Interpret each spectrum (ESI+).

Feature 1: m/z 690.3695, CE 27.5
(67.0551, 19)[C5H7+] (79.0549, 20)[C6H7+] (81.0341, 44)[C5H5O+] (81.0705, 25)[C6H9+] (83.0498, 14)[C5H7O+] (83.0862, 21)[C6H11+] (85.0290, 20)[C4H5O2+] (91.0548, 20)[C7H7+] (93.0704, 20)[C7H9+] (95.0497, 19)[C6H7O+] (105.0703, 16)[C8H9+] (193.1224, 27)[C12H17O2+] (211.1329, 42)[C12H19O3+] (214.1801, 18)[C12H24NO2+] (283.1540, 44)[C15H23O5+] (285.1696, 32)[C15H25O5+] (475.2692, 17) (493.2794, 100)[C27H41O8+].
Result: Tentatively the lipid MGDG 24:5;O4 (C33H52O14, [M+NH4]+).

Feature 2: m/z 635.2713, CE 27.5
(94.0657, 8)[C6H8N+] (96.0813, 13)[C6H10N+] (108.0812, 10)[C7H10N+] (110.0968, 25)[C7H12N+] (120.0810, 25)[C8H10N+] (122.0603, 8)[C7H8NO+] (138.0913, 100)[C8H12NO+] (150.0914, 9)[C9H12NO+] (164.0707, 13)[C9H10NO2+] (181.0971, 9)[C9H13N2O2+] (191.0816, 8)[C10H11N2O2+] (261.0870, 31)[C13H13N2O4+] (398.1710, 9)[C21H24N3O5+] (470.1924, 18)[C24H28N3O7+] (480.1767, 16)[C25H26N3O7+] (589.2659, 15)[C32H37N4O7+] (617.2604, 24)[C33H37N4O8+] (635.2673, 9)[C33H39N4O9+ (precursor)].
Result: C33H39N4O9+; most likely C33H38N4O9 as [M+H]+. No structure assigned.

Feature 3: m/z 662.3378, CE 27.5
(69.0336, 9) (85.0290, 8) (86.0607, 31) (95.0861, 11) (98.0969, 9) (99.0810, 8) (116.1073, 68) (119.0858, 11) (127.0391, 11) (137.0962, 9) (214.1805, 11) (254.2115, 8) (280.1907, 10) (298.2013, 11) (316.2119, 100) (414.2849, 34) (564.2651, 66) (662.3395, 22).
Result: Tentative formulas, best first: C31H52NO14+ (score 0.75, explains 100%). Assuming C31H52NO14+: fragments: 564.2651 C25H42NO13+, 414.2849 C22H40NO6+, 316.2119 C16H30NO5+, 298.2013 C16H28NO4+, 280.1907 C16H26NO3+, 254.2115 C15H28NO2+, 214.1805 C12H24NO2+, 137.0962 C9H13O+, 127.0391 C6H7O3+, 119.0858 C9H11+, 99.0810 C6H11O+, 95.0861 C7H11+, 85.0290 C4H5O2+, 69.0336 C4H5O+.

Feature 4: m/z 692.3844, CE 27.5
(67.0550, 28)[C5H7+] (79.0549, 22)[C6H7+] (81.0342, 79)[C5H5O+] (81.0706, 27)[C6H9+] (83.0862, 28)[C6H11+] (85.0290, 25)[C4H5O2+] (91.0548, 35)[C7H7+] (95.0496, 35)[C6H7O+] (105.0704, 26)[C8H9+] (119.0859, 24)[C9H11+] (157.1013, 21)[C12H13+] (193.1225, 65)[C12H17O2+] (211.1329, 100)[C12H19O3+] (267.1592, 47)[C15H23O4+] (285.1697, 99)[C15H25O5+] (459.2739, 31) (477.2849, 35) (495.2953, 94)[C27H43O8+].
Result: Tentatively the lipid MGDG 24:4;O4 (C33H54O14, [M+NH4]+).

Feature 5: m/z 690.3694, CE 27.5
(67.0551, 14)[C5H7+] (79.0549, 17)[C6H7+] (81.0342, 21)[C5H5O+] (81.0706, 15)[C6H9+] (83.0498, 10)[C5H7O+] (83.0862, 11)[C6H11+] (91.0548, 16)[C7H7+] (93.0705, 19)[C7H9+] (95.0498, 14)[C6H7O+] (105.0703, 11)[C8H9+] (107.0860, 11)[C8H11+] (163.1119, 16)[C11H15O+] (193.1225, 14)[C12H17O2+] (211.1332, 15)[C12H19O3+] (283.1541, 41)[C15H23O5+] (285.1696, 19)[C15H25O5+] (475.2688, 15) (493.2791, 100)[C27H41O8+].
Result: Tentatively the lipid MGDG 24:5;O4 (C33H52O14, [M+NH4]+).

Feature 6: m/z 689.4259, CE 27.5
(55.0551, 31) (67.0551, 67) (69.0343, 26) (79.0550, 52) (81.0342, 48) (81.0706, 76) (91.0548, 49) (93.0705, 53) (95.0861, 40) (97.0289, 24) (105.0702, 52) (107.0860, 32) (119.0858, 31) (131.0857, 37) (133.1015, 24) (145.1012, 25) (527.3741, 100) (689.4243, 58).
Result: Losses from the precursor: C6H10O5 to 527.3741. Fragments with one fitting formula: 145.1012 C11H13+, 133.1015 C10H13+, 131.0857 C10H11+, 119.0858 C9H11+, 107.0860 C8H11+, 105.0702 C8H9+, 97.0289 C5H5O2+, 95.0861 C7H11+, 93.0705 C7H9+, 91.0548 C7H7+, 81.0706 C6H9+, 81.0342 C5H5O+, 79.0550 C6H7+.

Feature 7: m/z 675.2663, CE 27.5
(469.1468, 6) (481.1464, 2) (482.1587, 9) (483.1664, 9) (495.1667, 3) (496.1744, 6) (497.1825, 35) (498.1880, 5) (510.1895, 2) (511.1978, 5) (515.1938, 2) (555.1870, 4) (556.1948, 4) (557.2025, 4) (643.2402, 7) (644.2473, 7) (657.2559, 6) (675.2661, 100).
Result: Losses from the precursor: H2O to 657.2559, CH4O to 643.2402. Tentative formulas, best first: C35H39N4O10+ (score 0.26, explains 95%).

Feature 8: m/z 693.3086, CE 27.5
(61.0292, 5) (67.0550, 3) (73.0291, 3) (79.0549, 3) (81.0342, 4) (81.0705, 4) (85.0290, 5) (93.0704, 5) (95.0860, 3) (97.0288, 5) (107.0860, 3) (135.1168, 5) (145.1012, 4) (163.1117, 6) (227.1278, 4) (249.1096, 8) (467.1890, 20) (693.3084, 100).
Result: Fragments with one fitting formula: 145.1012 C11H13+, 135.1168 C10H15+, 107.0860 C8H11+, 97.0288 C5H5O2+, 95.0860 C7H11+, 93.0704 C7H9+, 85.0290 C4H5O2+, 81.0705 C6H9+, 81.0342 C5H5O+, 79.0549 C6H7+, 73.0291 C3H5O2+, 67.0550 C5H7+. Tentative formulas, best first: C33H50NaO14+ (score 0.26, explains 95%).

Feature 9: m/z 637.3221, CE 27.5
(55.0551, 26)[C4H7+] (67.0550, 31)[C5H7+] (79.0549, 35)[C6H7+] (81.0342, 47)[C5H5O+] (81.0706, 33)[C6H9+] (83.0498, 16)[C5H7O+] (85.0290, 19)[C4H5O2+] (91.0548, 27)[C7H7+] (93.0704, 24)[C7H9+] (95.0497, 22)[C6H7O+] (95.0861, 19)[C7H11+] (97.1017, 19)[C7H13+] (105.0704, 20)[C8H9+] (107.0859, 21)[C8H11+] (383.2216, 29)[C24H31O4+] (457.2591, 40)[C27H37O6+] (475.2693, 100)[C27H39O7+] (637.3209, 26)[C33H49O12+ (precursor)].
Result: Tentative composition C33H49O12+.

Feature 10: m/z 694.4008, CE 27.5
(67.0551, 95)[C5H7+] (71.0500, 32)[C4H7O+] (79.0549, 36)[C6H7+] (81.0342, 55)[C5H5O+] (81.0706, 42)[C6H9+] (85.0291, 30)[C4H5O2+] (91.0549, 41)[C7H7+] (93.0704, 34)[C7H9+] (95.0497, 27)[C6H7O+] (109.1016, 71)[C8H13+] (119.0859, 28)[C9H11+] (193.1225, 33)[C12H17O2+] (211.1331, 40)[C12H19O3+] (421.2585, 36) (439.2691, 100)[C24H39O7+] (447.2740, 56) (465.2851, 76) (497.3104, 77)[C27H45O8+].
Result: Tentatively the lipid MGDG 24:3;O4 (C33H56O14, [M+NH4]+).

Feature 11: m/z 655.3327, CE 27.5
(55.0551, 35)[C4H7+] (67.0551, 67)[C5H7+] (79.0549, 55)[C6H7+] (81.0342, 100)[C5H5O+] (81.0706, 52)[C6H9+] (91.0549, 45)[C7H7+] (93.0705, 50)[C7H9+] (95.0498, 36)[C6H7O+] (95.0861, 36)[C7H11+] (105.0703, 35)[C8H9+] (135.1168, 39)[C10H15+] (163.1118, 51)[C11H15O+] (193.1225, 38)[C12H17O2+] (211.1329, 38)[C12H19O3+] (227.1279, 62)[C12H19O4+] (283.1546, 49)[C15H23O5+] (493.2807, 43)[C27H41O8+] (637.3179, 37).
Result: Tentative composition C33H51O13+.

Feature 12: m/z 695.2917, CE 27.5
(108.0446, 3) (168.0656, 4)[C8H10NO3+] (211.0865, 5)[C13H11N2O+] (213.1022, 2) (225.1019, 5)[C14H13N2O+] (239.1177, 8)[C15H15N2O+] (241.0972, 3) (253.0973, 6)[C15H13N2O2+] (267.1127, 12)[C16H15N2O2+] (295.1075, 7)[C17H15N2O3+] (313.1180, 39)[C17H17N2O4+] (323.1023, 2) (341.1129, 16)[C18H17N2O5+] (342.1196, 2) (355.1288, 2) (359.1232, 6)[C18H19N2O6+] (373.1391, 100)[C19H21N2O6+] (374.1432, 2).
Result: C35H43N4O11+; most likely C35H42N4O11 as [M+H]+. No structure assigned. Likely class: Tetrapyrroles and derivatives.

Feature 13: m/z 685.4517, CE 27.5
(55.0552, 21)[C4H7+] (57.0707, 37)[C4H9+] (67.0549, 30)[C5H7+] (71.0863, 26)[C5H11+] (81.0341, 65)[C5H5O+] (81.0705, 33)[C6H9+] (83.0498, 34)[C5H7O+] (83.0862, 17)[C6H11+] (91.0547, 19)[C7H7+] (95.0498, 16)[C6H7O+] (95.0861, 25)[C7H11+] (119.0856, 17)[C9H11+] (193.1228, 29)[C12H17O2+] (211.1329, 46)[C12H19O3+] (313.2733, 56)[C19H37O3+] (429.2107, 20) (523.3995, 100)[C31H55O6+] (667.4454, 20)[C37H63O10+].
Result: Tentative composition C37H65O11+.

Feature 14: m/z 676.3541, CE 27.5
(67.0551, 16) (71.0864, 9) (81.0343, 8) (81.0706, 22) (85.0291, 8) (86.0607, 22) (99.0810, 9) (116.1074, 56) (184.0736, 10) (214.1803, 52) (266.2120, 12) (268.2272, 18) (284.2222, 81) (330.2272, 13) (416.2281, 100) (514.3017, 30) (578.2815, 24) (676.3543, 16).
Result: Losses from the precursor: C6H10O5 to 514.3017. Tentative formulas, best first: C32H54NO14+ (score 0.74, explains 90%). Assuming C32H54NO14+: assigned ions: 578.2815 C26H44NO13+, 514.3017 C26H44NO9+, 416.2281 C20H34NO8+, 330.2272 C17H32NO5+, 284.2222 C16H30NO3+, 268.2272 C16H30NO2+, 266.2120 C16H28NO2+, 214.1803 C12H24NO2+, 99.0810 C6H11O+, 85.0291 C4H5O2+, 81.0706 C6H9+, 81.0343 C5H5O+, 71.0864 C5H11+, 67.0551 C5H7+.

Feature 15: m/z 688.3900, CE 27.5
(67.0550, 54)[C5H7+] (79.0549, 66)[C6H7+] (81.0342, 68)[C5H5O+] (81.0706, 52)[C6H9+] (83.0499, 25)[C5H7O+] (91.0548, 62)[C7H7+] (93.0705, 66)[C7H9+] (95.0498, 39)[C6H7O+] (105.0702, 39)[C8H9+] (119.0859, 30)[C9H11+] (147.1169, 36)[C11H15+] (193.1223, 30)[C12H17O2+] (211.1332, 32)[C12H19O3+] (267.1593, 39)[C15H23O4+] (281.1747, 49)[C16H25O4+] (285.1697, 33)[C15H25O5+] (473.2905, 100) (491.3019, 72)[C28H43O7+].
Result: C34H58NO13+; most likely C34H54O13 as [M+NH4]+. No structure assigned.

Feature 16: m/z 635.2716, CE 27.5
(93.0705, 8)[C7H9+] (96.0813, 14)[C6H10N+] (108.0813, 12)[C7H10N+] (110.0969, 26)[C7H12N+] (120.0811, 32)[C8H10N+] (136.0759, 7)[C8H10NO+] (138.0915, 100)[C8H12NO+] (164.0708, 12)[C9H10NO2+] (181.0975, 8)[C9H13N2O2+] (191.0818, 7)[C10H11N2O2+] (261.0873, 23)[C13H13N2O4+] (398.1707, 8)[C21H24N3O5+] (470.1924, 18)[C24H28N3O7+] (480.1764, 10)[C25H26N3O7+] (589.2653, 17)[C32H37N4O7+] (607.2759, 10)[C32H39N4O8+] (617.2609, 20)[C33H37N4O8+] (635.2721, 11)[C33H39N4O9+ (precursor)].
Result: C33H39N4O9+; most likely C33H38N4O9 as [M+H]+. No structure assigned. Likely class: Tetrapyrroles and derivatives.

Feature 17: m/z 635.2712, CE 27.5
(67.0550, 15)[C5H7+] (79.0549, 12)[C6H7+] (81.0342, 18)[C5H5O+] (91.0547, 11)[C7H7+] (93.0704, 12)[C7H9+] (122.0968, 32)[C8H12N+] (211.1225, 15) (391.1660, 16)[C23H23N2O4+] (407.1598, 15)[C23H23N2O5+] (409.1758, 11)[C23H25N2O5+] (419.1606, 12)[C24H23N2O5+] (436.1875, 21)[C24H26N3O5+] (452.1815, 38)[C24H26N3O6+] (454.1973, 100)[C24H28N3O6+] (480.1791, 12) (589.2659, 98)[C32H37N4O7+] (599.2495, 27)[C33H35N4O7+] (617.2604, 94)[C33H37N4O8+].
Result: Tentative composition C33H39N4O9+.

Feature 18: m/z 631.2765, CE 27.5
(122.0603, 18)[C7H8NO+] (140.0707, 27)[C7H10NO2+] (146.0601, 12)[C9H8NO+] (172.0393, 15)[C10H6NO2+] (174.0552, 12)[C10H8NO2+] (204.0658, 28)[C11H10NO3+] (206.0816, 10)[C11H12NO3+] (287.1392, 26)[C16H19N2O3+] (313.1178, 19)[C17H17N2O4+] (331.1297, 11)[C17H19N2O5+] (345.1446, 16)[C18H21N2O5+] (384.1343, 11)[C23H18N3O3+] (398.1506, 12)[C24H20N3O3+] (399.1585, 17) (400.1657, 26)[C24H22N3O3+] (458.1714, 23)[C26H24N3O5+] (459.1779, 16)[C23H27N2O8+] (599.2502, 100)[C33H35N4O7+].
Result: [M+H]+ of C34H38N4O8; a weak lead is C=CC1=C(C)C(=Cc2[nH]c(C3c4[nH]c(CC5NC(=O)C(C)=C5CCO)c(C)c4C(=O)C3C(=O)OC)c(CCC(=O)O)c2C)NC1=O or something close to it.
Ranked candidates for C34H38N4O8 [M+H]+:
- C=CC1=C(C)C(=Cc2[nH]c(C3c4[nH]c(CC5NC(=O)C(C)=C5CCO)c(C)c4C(=O)C3C(=O)OC)c(CCC(=O)O)c2C)NC1=O 0.38
- C=CC1=C(C)C(c2[nH]c(C3c4[nH]c(Cc5[nH]c(C=O)c(C)c5CCO)c(C)c4C(=O)C3C(=O)OC)c(CCC(=O)O)c2C)NC1=O 0.06
- not listed 0.56

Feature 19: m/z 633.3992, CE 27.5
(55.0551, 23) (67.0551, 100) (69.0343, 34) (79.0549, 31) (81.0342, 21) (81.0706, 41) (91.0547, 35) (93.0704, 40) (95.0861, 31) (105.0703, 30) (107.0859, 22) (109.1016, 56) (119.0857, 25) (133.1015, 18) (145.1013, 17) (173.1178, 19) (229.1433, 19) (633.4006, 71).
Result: Fragments with one fitting formula: 173.1178 C9H17O3+, 145.1013 C11H13+, 133.1015 C10H13+, 119.0857 C9H11+, 109.1016 C8H13+, 107.0859 C8H11+, 105.0703 C8H9+, 95.0861 C7H11+, 93.0704 C7H9+, 91.0547 C7H7+, 81.0706 C6H9+, 81.0342 C5H5O+, 79.0549 C6H7+, 69.0343 C4H5O+.

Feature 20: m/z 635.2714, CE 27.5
(94.0656, 8)[C6H8N+] (95.0735, 7) (96.0814, 12)[C6H10N+] (108.0813, 11)[C7H10N+] (110.0968, 26)[C7H12N+] (120.0811, 24)[C8H10N+] (138.0914, 100)[C8H12NO+] (164.0706, 12)[C9H10NO2+] (181.0970, 7)[C9H13N2O2+] (191.0820, 7)[C10H11N2O2+] (202.0873, 7)[C12H12NO2+] (261.0872, 18)[C13H13N2O4+] (470.1923, 18)[C24H28N3O7+] (472.2088, 7)[C24H30N3O7+] (480.1758, 9)[C25H26N3O7+] (589.2659, 18)[C32H37N4O7+] (617.2602, 19)[C33H37N4O8+] (635.2712, 9)[C33H39N4O9+ (precursor)].
Result: C33H39N4O9+; most likely C33H38N4O9 as [M+H]+. No structure assigned.

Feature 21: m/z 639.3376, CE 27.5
(67.0551, 38)[C5H7+] (79.0549, 30)[C6H7+] (81.0342, 100)[C5H5O+] (81.0706, 40)[C6H9+] (83.0498, 25)[C5H7O+] (83.0862, 20)[C6H11+] (85.0290, 24)[C4H5O2+] (91.0548, 42)[C7H7+] (93.0704, 27)[C7H9+] (95.0497, 33)[C6H7O+] (95.0861, 20)[C7H11+] (105.0703, 31)[C8H9+] (119.0858, 24)[C9H11+] (193.1223, 36)[C12H17O2+] (211.1329, 46)[C12H19O3+] (267.1594, 27)[C15H23O4+] (383.1130, 27) (639.3350, 49)[C33H51O12+ (precursor)].
Result: Tentative composition C33H51O12+.

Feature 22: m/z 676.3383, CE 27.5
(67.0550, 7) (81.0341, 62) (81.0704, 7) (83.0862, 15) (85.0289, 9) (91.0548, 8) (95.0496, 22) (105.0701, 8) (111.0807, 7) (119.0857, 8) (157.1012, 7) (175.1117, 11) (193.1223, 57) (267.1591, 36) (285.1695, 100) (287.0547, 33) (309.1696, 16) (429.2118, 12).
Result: Tentative formulas, best first: C28H54NO17+ (score 0.89, explains 96%). Assuming C28H54NO17+: fragment formulas: 309.1696 C17H25O5+, 287.0547 C15H11O6+, 285.1695 C15H25O5+, 267.1591 C15H23O4+, 193.1223 C12H17O2+, 175.1117 C12H15O+, 157.1012 C12H13+, 119.0857 C9H11+, 111.0807 C7H11O+, 105.0701 C8H9+, 95.0496 C6H7O+, 91.0548 C7H7+, 85.0289 C4H5O2+, 83.0862 C6H11+, 81.0704 C6H9+, 81.0341 C5H5O+, 67.0550 C5H7+.

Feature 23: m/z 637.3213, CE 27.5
(55.0551, 33)[C4H7+] (67.0550, 52)[C5H7+] (79.0549, 42)[C6H7+] (81.0342, 100)[C5H5O+] (81.0705, 50)[C6H9+] (83.0498, 26)[C5H7O+] (91.0548, 43)[C7H7+] (93.0704, 37)[C7H9+] (95.0497, 36)[C6H7O+] (97.0289, 24)[C5H5O2+] (105.0703, 31)[C8H9+] (107.0859, 25)[C8H11+] (109.1015, 26)[C8H13+] (119.0858, 24)[C9H11+] (211.1329, 35)[C12H19O3+] (457.2579, 32)[C27H37O6+] (475.2687, 66)[C27H39O7+] (637.3214, 86)[C33H49O12+ (precursor)].
Result: Tentative composition C33H49O12+.

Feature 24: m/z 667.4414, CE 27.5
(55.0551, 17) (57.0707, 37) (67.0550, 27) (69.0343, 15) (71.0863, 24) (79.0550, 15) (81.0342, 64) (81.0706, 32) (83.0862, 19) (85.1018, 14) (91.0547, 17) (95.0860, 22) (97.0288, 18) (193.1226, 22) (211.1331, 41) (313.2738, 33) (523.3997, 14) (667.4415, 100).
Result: Fragments with one fitting formula: 97.0288 C5H5O2+, 95.0860 C7H11+, 91.0547 C7H7+, 85.1018 C6H13+, 83.0862 C6H11+, 81.0706 C6H9+, 81.0342 C5H5O+, 79.0550 C6H7+, 71.0863 C5H11+, 69.0343 C4H5O+, 67.0550 C5H7+.

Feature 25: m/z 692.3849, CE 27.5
(67.0550, 18)[C5H7+] (79.0549, 20)[C6H7+] (81.0342, 67)[C5H5O+] (81.0706, 21)[C6H9+] (83.0862, 25)[C6H11+] (85.0291, 27)[C4H5O2+] (91.0548, 24)[C7H7+] (95.0497, 29)[C6H7O+] (105.0703, 21)[C8H9+] (119.0858, 19)[C9H11+] (175.1118, 18)[C12H15O+] (193.1224, 50)[C12H17O2+] (211.1329, 67)[C12H19O3+] (267.1592, 34)[C15H23O4+] (285.1696, 64)[C15H25O5+] (459.2740, 30) (477.2848, 38) (495.2953, 100)[C27H43O8+].
Result: Tentatively the lipid MGDG 24:4;O4 (C33H54O14, [M+NH4]+).

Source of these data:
Source given for the study: Causonis japonica
Mass spectrometer: Q Exactive
Title: Reference metabolome of Causonis japonica, several tissues, redundant spectra removed
